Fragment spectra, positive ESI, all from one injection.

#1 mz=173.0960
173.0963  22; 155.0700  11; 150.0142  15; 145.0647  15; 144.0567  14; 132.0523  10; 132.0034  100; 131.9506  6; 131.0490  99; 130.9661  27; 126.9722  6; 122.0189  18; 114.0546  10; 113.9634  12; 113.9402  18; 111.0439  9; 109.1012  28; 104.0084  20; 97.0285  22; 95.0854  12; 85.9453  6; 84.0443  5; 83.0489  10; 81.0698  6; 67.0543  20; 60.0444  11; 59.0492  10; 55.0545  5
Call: Best ion formula, uncertain: C12H13O+. Retention 488 s.

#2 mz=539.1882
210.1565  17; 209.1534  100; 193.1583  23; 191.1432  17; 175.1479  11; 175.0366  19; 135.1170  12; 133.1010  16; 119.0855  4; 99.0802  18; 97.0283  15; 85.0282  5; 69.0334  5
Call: Tentatively COc1cc(C(O)C(CO)Oc2ccc(C(O)C(CO)c3ccc(O)c(OC)c3)cc2OC)ccc1O or a related isomer (C27H32O10, [M+Na]+). Another ion of the same compound would help confirm this. Confidence 0.51. Retention 477 s.
Peak assignments: 209.1534 C13H21O2+; 193.1583 C13H21O+; 191.1432 C13H19O+; 175.1479 C13H19+; 175.0366 C8H8NaO3+; 135.1170 C10H15+; 133.1010 C10H13+; 119.0855 C9H11+; 99.0802 C6H11O+; 97.0283 C5H5O2+; 85.0282 C4H5O2+; 69.0334 C4H5O+

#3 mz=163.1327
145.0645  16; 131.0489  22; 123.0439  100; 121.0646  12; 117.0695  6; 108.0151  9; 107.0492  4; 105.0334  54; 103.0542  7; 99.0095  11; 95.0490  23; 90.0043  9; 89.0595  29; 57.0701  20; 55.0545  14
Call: C8H19O3+; most likely C8H18O3 as [M+H]+. No structure assigned. Some main peaks are unassigned, so the spectrum may be mixed. Retention 484 s.

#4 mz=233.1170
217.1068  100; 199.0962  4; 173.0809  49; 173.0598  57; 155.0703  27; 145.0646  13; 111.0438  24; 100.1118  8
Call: Neutral losses: C6H6 to 155.0703. Small ions: 155.0703 C8H11O3+, 100.1118 C6H14N+. No formula scored well. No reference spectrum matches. Retention 488 s.

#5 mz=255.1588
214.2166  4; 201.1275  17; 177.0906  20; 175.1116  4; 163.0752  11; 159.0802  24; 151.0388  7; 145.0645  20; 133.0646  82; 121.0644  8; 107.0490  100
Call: Best ion formula, uncertain: C14H23O4+. Confidence 0.87. Retention 490 s.
Peak assignments: 201.1275 C14H17O+ (loss of 3 H2O); 177.0906 C11H13O2+ (loss of C3H10O2); 175.1116 C12H15O+ (loss of C2H8O3); 159.0802 C11H11O+ (loss of C3H12O3); 133.0646 C9H9O+; 121.0644 C8H9O+; 107.0490 C7H7O+

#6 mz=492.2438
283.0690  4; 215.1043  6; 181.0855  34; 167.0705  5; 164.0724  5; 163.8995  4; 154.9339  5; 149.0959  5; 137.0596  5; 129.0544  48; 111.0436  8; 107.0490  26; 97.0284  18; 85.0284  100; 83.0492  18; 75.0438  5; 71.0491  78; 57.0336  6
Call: C22H38NO11+; most likely C22H34O11 as [M+NH4]+. No structure assigned. Confidence 0.81. Retention 483 s.
Peak assignments: 181.0855 C10H13O3+; 167.0705 C9H11O3+; 149.0959 C10H13O+; 137.0596 C8H9O2+; 129.0544 C6H9O3+; 111.0436 C6H7O2+; 107.0490 C7H7O+; 97.0284 C5H5O2+; 85.0284 C4H5O2+; 83.0492 C5H7O+; 75.0438 C3H7O2+; 71.0491 C4H7O+; 57.0336 C3H5O+

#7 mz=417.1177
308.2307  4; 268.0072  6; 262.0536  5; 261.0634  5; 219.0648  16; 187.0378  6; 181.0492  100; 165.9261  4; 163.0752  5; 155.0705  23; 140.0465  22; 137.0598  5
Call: C21H21O9+; most likely C21H20O9 as [M+H]+. No structure assigned. Confidence 0.85. Retention 491 s.
Peak assignments: 219.0648 C12H11O4+; 187.0378 C11H7O3+; 181.0492 C9H9O4+; 163.0752 C10H11O2+; 155.0705 C8H11O3+; 140.0465 C7H8O3+•; 137.0598 C8H9O2+

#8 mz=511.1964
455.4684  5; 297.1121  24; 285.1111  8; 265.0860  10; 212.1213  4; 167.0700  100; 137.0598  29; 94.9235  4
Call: C28H31O9+; most likely C28H30O9 as [M+H]+. No structure assigned. Confidence 0.74. Retention 476 s.
Peak assignments: 297.1121 C18H17O4+; 285.1111 C17H17O4+; 265.0860 C17H13O3+; 167.0700 C9H11O3+; 137.0598 C8H9O2+

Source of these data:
The study covers: Aspergillaceae sp., Meruliaceae sp.
MS platform: Q Exactive Plus
Sample: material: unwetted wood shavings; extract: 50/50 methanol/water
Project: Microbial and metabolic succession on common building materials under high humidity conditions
Keywords: metabolomics, built environment, wood
Repository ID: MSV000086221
